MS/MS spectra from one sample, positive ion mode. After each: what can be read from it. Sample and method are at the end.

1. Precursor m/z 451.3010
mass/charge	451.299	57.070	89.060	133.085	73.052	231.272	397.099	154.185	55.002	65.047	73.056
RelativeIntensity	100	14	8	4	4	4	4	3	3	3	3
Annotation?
Low-mass fragments fit 89.060 C4H9O2+, 57.070 C4H9+. Often a marker: 89.060 (polyethylene glycol unit); isomers are possible. Tentative formulas, best first: C21H43N2O8+ (score 0.12, explains 40%). RT = 472 s

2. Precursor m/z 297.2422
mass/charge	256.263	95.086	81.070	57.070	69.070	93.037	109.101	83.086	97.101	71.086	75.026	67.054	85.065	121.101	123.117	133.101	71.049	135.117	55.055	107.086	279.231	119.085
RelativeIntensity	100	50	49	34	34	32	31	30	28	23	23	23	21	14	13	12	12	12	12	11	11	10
assignment	-	C7H11+	C6H9+	C4H9+	C5H9+	-	C8H13+	C6H11+	C7H13+	C5H11+	-	C5H7+	C5H9O+	C9H13+	C9H15+	C10H13+	C4H7O+	C10H15+	C4H7+	C8H11+	C18H31O2+ (H2O lost)	C9H11+
What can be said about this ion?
Composition C18H33O3+; not identified further. Confidence 1.00. RT = 472 s

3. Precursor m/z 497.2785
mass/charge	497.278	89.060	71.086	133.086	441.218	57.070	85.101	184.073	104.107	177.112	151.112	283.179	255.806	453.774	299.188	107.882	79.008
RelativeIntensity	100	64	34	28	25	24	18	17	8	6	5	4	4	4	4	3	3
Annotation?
Composition C28H43NaO4P+; not identified further. This ion alone may not settle the call. RT = 473 s

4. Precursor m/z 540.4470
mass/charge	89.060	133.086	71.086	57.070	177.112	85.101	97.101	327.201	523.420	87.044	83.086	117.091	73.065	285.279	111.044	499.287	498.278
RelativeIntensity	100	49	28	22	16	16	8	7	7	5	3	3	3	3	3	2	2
assignment	-	-	C5H11+	C4H9+	-	C6H13+	C7H13+	C14H31O8+	C28H59O8+ (NH3 lost)	C4H7O2+	-	-	-	-	-	-	-
What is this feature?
Tentatively CCCCCCCCCCCCCCOCCOCCOCCOCCOCCOCCOCCO or a related isomer (C28H58O8, [M+NH4]+). Confidence 0.61. RT = 474 s.
Ranked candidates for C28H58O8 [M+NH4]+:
  61% CCCCCCCCCCCCCCOCCOCCOCCOCCOCCOCCOCCO
  39% something else

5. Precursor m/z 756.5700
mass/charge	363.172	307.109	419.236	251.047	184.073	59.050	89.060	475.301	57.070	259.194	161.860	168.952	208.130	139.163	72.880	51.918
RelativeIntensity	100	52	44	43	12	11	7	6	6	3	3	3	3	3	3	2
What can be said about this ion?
Low-mass fragments fit 89.060 C4H9O2+, 59.050 C3H7O+, 57.070 C4H9+. RT = 474 s

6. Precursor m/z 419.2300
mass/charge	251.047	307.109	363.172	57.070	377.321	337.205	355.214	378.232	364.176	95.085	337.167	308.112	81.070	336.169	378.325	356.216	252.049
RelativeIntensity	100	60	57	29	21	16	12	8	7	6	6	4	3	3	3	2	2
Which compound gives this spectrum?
Mass differences fit CH2O2 + H2O to 355.214. Low-mass fragments fit 95.085 C7H11+, 57.070 C4H9+. RT = 475 s

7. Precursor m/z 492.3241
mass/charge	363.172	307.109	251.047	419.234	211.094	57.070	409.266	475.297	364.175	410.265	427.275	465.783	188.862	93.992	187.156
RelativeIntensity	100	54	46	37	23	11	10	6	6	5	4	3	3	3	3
assignment	C20H28O4P+	C16H20O4P+	C12H12O4P+	C24H36O4P+ (C4H11N lost)	-	C4H9+	-	C28H44O4P+ (NH3 lost)	-	-	-	-	-	-	-
What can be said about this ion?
[M+NH4]+ of C28H43O4P; best candidate, uncertain: bis(2,4-ditert-butylphenyl) hydrogen phosphate, CC(C)(C)c1ccc(OP(=O)(O)Oc2ccc(C(C)(C)C)cc2C(C)(C)C)c(C(C)(C)C)c1. Confidence 0.63. RT = 475 s.
Ranked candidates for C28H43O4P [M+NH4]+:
  63% bis(2,4-ditert-butylphenyl) hydrogen phosphate, CC(C)(C)c1ccc(OP(=O)(O)Oc2ccc(C(C)(C)C)cc2C(C)(C)C)c(C(C)(C)C)c1
  4% bis(2,6-ditert-butylphenyl) hydrogen phosphate, CC(C)(C)c1cccc(C(C)(C)C)c1OP(=O)(O)Oc1c(C(C)(C)C)cccc1C(C)(C)C
  3% bis(3,5-ditert-butylphenyl) hydrogen phosphate, CC(C)(C)c1cc(OP(=O)(O)Oc2cc(C(C)(C)C)cc(C(C)(C)C)c2)cc(C(C)(C)C)c1
  30% something else

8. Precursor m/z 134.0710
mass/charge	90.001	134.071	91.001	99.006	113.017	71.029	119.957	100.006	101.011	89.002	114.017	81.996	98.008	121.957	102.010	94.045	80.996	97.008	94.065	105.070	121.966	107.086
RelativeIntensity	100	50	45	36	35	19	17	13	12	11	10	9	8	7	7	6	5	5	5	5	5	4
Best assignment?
Ion formula probably C7H8N3+. This spectrum alone may not be enough to confirm it. Much of the strong signal is not assigned to this ion. RT = 479 s

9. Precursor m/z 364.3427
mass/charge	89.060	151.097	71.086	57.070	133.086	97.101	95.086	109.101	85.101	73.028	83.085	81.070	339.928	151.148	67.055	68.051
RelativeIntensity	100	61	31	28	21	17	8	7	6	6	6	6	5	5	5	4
assignment	-	C6H15O4+	C5H11+	C4H9+	-	C7H13+	C7H11+	C8H13+	C6H13+	C3H5O2+	C6H11+	C6H9+	-	C11H19+	C5H7+	-
Which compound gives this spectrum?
Tentatively 2-[2-(2-tetradecoxyethoxy)ethoxy]ethanol, CCCCCCCCCCCCCCOCCOCCOCCO or a related isomer (C20H42O4, [M+NH4]+). Confidence 0.52. RT = 479 s.
Ranked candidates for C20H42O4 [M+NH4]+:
  40% 2-[2-(2-tetradecoxyethoxy)ethoxy]ethanol, CCCCCCCCCCCCCCOCCOCCOCCO
  60% something else

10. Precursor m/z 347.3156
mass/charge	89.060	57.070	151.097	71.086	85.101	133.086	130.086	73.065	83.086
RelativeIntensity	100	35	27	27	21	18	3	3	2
assignment	-	C4H9+	C6H15O4+	C5H11+	C6H13+	-	-	-	-
Which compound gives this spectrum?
Tentatively 2-[2-(2-tetradecoxyethoxy)ethoxy]ethanol, CCCCCCCCCCCCCCOCCOCCOCCO or a related isomer (C20H42O4, [M+H]+). Confidence 0.55. RT = 480 s.
Ranked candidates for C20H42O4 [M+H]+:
  55% 2-[2-(2-tetradecoxyethoxy)ethoxy]ethanol, CCCCCCCCCCCCCCOCCOCCOCCO
  45% something else

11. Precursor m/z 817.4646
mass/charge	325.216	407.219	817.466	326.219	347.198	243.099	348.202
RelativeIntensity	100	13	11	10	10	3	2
assignment	C22H29O2+	C24H32NaO4+	C50H66NaO8+ precursor	-	C22H28NaO2+	-	-
Identity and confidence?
[M+Na]+ of C50H66O8; best candidate, uncertain: CC(C)(C)c1cc(C(C)(CC(=O)OCCOC(=O)CC(C)(c2ccc(O)c(C(C)(C)C)c2)c2ccc(O)c(C(C)(C)C)c2)c2ccc(O)c(C(C)(C)C)c2)ccc1O. Confidence 0.52. RT = 481 s.
Ranked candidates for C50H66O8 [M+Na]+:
  52% CC(C)(C)c1cc(C(C)(CC(=O)OCCOC(=O)CC(C)(c2ccc(O)c(C(C)(C)C)c2)c2ccc(O)c(C(C)(C)C)c2)c2ccc(O)c(C(C)(C)C)c2)ccc1O
  8% CC(C)(C)c1cc(O)ccc1C(C)(CC(=O)OCCOC(=O)CC(C)(c1ccc(O)cc1C(C)(C)C)c1ccc(O)cc1C(C)(C)C)c1ccc(O)cc1C(C)(C)C
  40% something else

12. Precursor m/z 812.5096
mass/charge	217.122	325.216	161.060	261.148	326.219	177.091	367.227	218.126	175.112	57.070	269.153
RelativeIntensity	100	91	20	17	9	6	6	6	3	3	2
assignment	C14H17O2+	C22H29O2+ (*C(C)(c1ccc(O)c(C(C)(C)C)c1)c1ccc(O)c(C(C)(C)C)c1)	C10H9O2+	C16H21O3+	-	C11H13O2+	C24H31O3+	-	-	-	-
What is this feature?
Likely CC(C)(C)c1cc(C(C)(CC(=O)OCCOC(=O)CC(C)(c2ccc(O)c(C(C)(C)C)c2)c2ccc(O)c(C(C)(C)C)c2)c2ccc(O)c(C(C)(C)C)c2)ccc1O (C50H66O8, [M+NH4]+). Class: Benzene and substituted derivatives. Confidence 0.72. RT = 481 s.
Ranked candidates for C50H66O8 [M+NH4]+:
  72% CC(C)(C)c1cc(C(C)(CC(=O)OCCOC(=O)CC(C)(c2ccc(O)c(C(C)(C)C)c2)c2ccc(O)c(C(C)(C)C)c2)c2ccc(O)c(C(C)(C)C)c2)ccc1O
  28% something else

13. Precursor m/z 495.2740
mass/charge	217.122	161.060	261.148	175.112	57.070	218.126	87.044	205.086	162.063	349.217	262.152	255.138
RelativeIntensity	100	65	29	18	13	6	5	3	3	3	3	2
assignment	C14H17O2+	C10H9O2+	C16H21O3+	C12H15O+	C4H9+	-	C4H7O2+	-	-	-	-	-
Best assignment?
Ion formula probably C30H39O6+. Confidence 0.60. RT = 482 s

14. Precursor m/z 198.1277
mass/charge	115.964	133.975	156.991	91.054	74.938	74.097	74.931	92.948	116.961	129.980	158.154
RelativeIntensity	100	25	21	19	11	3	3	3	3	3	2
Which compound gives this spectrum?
Composition C14H16N+; not identified further. Much of the strong signal is not assigned to this ion. RT = 484 s

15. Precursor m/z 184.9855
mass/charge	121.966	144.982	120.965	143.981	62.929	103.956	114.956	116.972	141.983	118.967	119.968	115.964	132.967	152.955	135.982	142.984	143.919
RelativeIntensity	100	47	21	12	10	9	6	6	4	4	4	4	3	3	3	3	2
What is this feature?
Reads as inorganic or metal-containing ion. Confidence 0.80. RT = 485 s

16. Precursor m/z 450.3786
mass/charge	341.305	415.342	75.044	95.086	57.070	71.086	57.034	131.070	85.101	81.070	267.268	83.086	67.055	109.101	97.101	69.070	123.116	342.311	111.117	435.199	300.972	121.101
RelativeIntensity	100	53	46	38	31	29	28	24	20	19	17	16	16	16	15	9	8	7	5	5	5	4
assignment	C21H41O3+	C24H47O5+ (H2O + NH3 lost)	C3H7O2+	C7H11+	C4H9+	C5H11+	C3H5O+	C6H11O3+	C6H13+	C6H9+	-	C6H11+	C5H7+	C8H13+	C7H13+	C5H9+	C9H15+	-	C8H15+	-	-	C9H13+
What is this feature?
Tentatively 3-(2,3-Dihydroxypropoxy)-2-hydroxypropyl stearate, CCCCCCCCCCCCCCCCCC(=O)OCC(O)COCC(O)CO or a related isomer (C24H48O6, [M+NH4]+). Confidence 0.54. RT = 486 s.
Ranked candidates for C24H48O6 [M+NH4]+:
  54% 3-(2,3-Dihydroxypropoxy)-2-hydroxypropyl stearate, CCCCCCCCCCCCCCCCCC(=O)OCC(O)COCC(O)CO
  9% CCCCCCCCCCCCCCCCCC(=O)OC(CO)COCC(O)CO
  5% CC(C)CCCCCCCCCCCCCCC(=O)OCC(O)COCC(O)CO
  3% [2-(2,3-dihydroxypropoxy)-3-hydroxypropyl] octadecanoate, CCCCCCCCCCCCCCCCCC(=O)OCC(CO)OCC(O)CO
  29% something else

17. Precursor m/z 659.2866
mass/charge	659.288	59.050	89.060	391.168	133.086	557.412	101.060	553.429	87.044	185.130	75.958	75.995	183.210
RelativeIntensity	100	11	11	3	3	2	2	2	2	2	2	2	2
assignment	C33H50NaO8P2+ precursor	C3H7O+	-	C21H28O5P+	-	-	C5H9O2+	-	C4H7O2+	-	-	-	C13H27+
What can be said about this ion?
[M+Na]+ of C33H50O8P2; best candidate, uncertain: CC(C)(C)c1ccc(OP2(=O)OCC3(CO2)COP(=O)(Oc2ccc(C(C)(C)C)cc2C(C)(C)C)OC3)c(C(C)(C)C)c1. This ion alone may not settle the call. Confidence 0.60. RT = 488 s

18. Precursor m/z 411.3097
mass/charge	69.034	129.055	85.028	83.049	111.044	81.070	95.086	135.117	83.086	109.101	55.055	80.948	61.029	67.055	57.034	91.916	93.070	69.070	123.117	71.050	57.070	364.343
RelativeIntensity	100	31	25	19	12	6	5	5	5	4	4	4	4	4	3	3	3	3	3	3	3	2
assignment	C4H5O+	C6H9O3+	C4H5O2+	C5H7O+	C6H7O2+	C6H9+	C7H11+	C10H15+	C6H11+	C8H13+	C4H7+	-	C2H5O2+	-	-	-	-	-	-	-	-	-
What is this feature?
Tentatively Sorbitan monooleate, CCCCCCCCC=CCCCCCCCC(=O)OCC(O)C1OCC(O)C1O or a related isomer (C24H44O6, [M+H-H2O]+). Confidence 0.51. RT = 490 s.
Ranked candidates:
  42% Sorbitan monooleate, CCCCCCCCC=CCCCCCCCC(=O)OCC(O)C1OCC(O)C1O as [M+H-H2O]+
  22% CCCCCCCCC=CCCCCCCCC(=O)OC1COC2C(O)COC12 as [M+H]+
  5% CCCCCCCCC=CCCCCCCCC(=O)OC(CO)C1OCC(O)C1O as [M+H-H2O]+
  31% something else

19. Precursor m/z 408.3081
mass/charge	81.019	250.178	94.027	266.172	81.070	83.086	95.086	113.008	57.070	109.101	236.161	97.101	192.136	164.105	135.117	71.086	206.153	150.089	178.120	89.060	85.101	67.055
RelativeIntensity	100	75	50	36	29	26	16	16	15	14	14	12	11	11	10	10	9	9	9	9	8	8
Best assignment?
Low-mass fragments fit 135.117 C10H15+, 109.101 C8H13+, 97.101 C7H13+, 95.086 C7H11+, 89.060 C4H9O2+, 85.101 C6H13+, 83.086 C6H11+, 81.070 C6H9+, 71.086 C5H11+, 67.055 C5H7+, 57.070 C4H9+. RT = 492 s

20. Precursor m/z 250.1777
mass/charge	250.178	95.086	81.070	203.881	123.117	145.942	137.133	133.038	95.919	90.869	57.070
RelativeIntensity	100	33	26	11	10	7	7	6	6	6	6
assignment	C13H25NNaO2+ precursor	C7H11+	C6H9+	-	C9H15+	-	C10H17+	-	-	-	C4H9+
Identity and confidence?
Tentatively 13-aminotridec-8-enoic acid, NCCCCC=CCCCCCCC(=O)O or a related isomer (C13H25NO2, [M+Na]+). This ion alone may not settle the call. Confidence 0.62. RT = 492 s

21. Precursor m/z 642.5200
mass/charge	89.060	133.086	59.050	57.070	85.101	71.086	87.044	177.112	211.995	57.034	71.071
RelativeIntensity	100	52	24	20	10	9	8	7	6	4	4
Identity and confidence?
Low-mass fragments fit 133.086 C6H13O3+, 89.060 C4H9O2+, 87.044 C4H7O2+, 85.101 C6H13+, 71.086 C5H11+, 59.050 C3H7O+, 57.070 C4H9+. Often a marker: 133.086 (polyethylene glycol unit), 89.060 (polyethylene glycol unit); isomers are possible. RT = 492 s

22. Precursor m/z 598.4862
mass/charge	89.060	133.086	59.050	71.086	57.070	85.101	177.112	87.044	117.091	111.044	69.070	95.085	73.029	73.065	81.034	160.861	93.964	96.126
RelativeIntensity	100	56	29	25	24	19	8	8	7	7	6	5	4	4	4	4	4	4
assignment	-	-	C3H7O+	C5H11+	C4H9+	C6H13+	-	C4H7O2+	C6H13O2+	C6H7O2+	C5H9+	C7H11+	C3H5O2+	C4H9O+	-	-	-	-
Annotation?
Tentatively CCCCCCCCCCCCCCCOCCOCCOCCOCCOCCOCCOCCOCCO or a related isomer (C31H64O9, [M+NH4]+). Class: Organooxygen compounds. Confidence 0.62. RT = 494 s.
Ranked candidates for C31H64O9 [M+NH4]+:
  62% CCCCCCCCCCCCCCCOCCOCCOCCOCCOCCOCCOCCOCCO
  38% something else

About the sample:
Species: Mus musculus
Instrument: Q Exactive
Study design: Mouse serum metabolomics comparing sleep-deprived mice with controls. Serum was collected at necropsy and analysed by untargeted LC-MS/MS in positive mode.
Material: serum
Treatment: control (no sleep deprivation)
Strain: C57BL/6N
Method: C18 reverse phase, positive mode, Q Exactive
Health: healthy
Extract: methanol-water (4:1)
Study: ONR Primary - plasma
Tags: sleep, GNPS, plasma, metabolomics
Repository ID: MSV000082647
